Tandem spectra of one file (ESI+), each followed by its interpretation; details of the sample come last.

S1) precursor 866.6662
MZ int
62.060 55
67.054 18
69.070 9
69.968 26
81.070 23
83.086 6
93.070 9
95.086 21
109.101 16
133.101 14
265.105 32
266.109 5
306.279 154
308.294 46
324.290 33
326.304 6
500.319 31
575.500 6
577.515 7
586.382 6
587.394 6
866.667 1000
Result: Tentatively the lipid HexCer 42:1;O4 (C48H93NO10, [M+Na]+). Another ion of the same compound would help confirm this. Elutes at 11.6 min.

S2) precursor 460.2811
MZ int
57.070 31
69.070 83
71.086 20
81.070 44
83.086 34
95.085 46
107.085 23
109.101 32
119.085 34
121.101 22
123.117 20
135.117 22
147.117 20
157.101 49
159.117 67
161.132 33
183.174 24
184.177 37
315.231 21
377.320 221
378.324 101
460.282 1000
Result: Ion C28H39NNaO3+, likely [M+Na]+ of C28H39NO3; structure open. Another ion of the same compound would help confirm this. Elutes at 8.9 min.

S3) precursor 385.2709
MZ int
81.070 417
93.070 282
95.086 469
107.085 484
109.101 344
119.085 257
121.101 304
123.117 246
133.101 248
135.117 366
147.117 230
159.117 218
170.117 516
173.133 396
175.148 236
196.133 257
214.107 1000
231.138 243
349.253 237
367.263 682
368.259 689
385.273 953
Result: By mass alone: 170.117 C9H16NO2+, 107.085 C8H11+, 95.086 C7H11+. Elutes at 9.2 min.

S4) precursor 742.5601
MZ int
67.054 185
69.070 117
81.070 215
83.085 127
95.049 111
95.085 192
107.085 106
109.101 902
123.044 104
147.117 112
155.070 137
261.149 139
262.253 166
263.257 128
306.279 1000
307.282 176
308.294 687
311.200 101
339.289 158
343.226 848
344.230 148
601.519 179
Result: By mass alone: 109.101 C8H13+, 95.085 C7H11+, 81.070 C6H9+. Formula candidates: C45H76NO7+, score 0.70. Elutes at 9.8 min.

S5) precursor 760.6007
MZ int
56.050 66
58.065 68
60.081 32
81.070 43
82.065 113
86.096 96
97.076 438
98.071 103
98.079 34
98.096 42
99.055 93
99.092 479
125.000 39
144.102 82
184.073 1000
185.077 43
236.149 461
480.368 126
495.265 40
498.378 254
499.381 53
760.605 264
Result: By mass alone: 99.092 C5H11N2+, 97.076 C5H9N2+, 82.065 C5H8N+. Elutes at 11.4 min.

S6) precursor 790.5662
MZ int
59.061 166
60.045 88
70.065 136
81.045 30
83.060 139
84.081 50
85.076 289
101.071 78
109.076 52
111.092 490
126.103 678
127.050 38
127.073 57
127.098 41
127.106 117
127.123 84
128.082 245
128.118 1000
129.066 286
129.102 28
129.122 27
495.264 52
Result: By mass alone: 128.118 C6H14N3+, 126.103 C6H12N3+, 111.092 C6H11N2+. Elutes at 11.2 min.

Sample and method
Source: Alternaria
Instrument: Q Exactive
Preparation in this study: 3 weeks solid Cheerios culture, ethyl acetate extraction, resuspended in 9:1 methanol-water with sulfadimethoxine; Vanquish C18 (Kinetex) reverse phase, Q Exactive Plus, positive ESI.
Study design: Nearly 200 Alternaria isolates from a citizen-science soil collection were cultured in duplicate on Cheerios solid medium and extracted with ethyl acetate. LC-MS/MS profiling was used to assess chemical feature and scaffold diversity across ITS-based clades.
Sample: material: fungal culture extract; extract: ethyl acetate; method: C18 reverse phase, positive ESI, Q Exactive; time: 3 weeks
Title: Chemical and Genetic Fungal Diversity
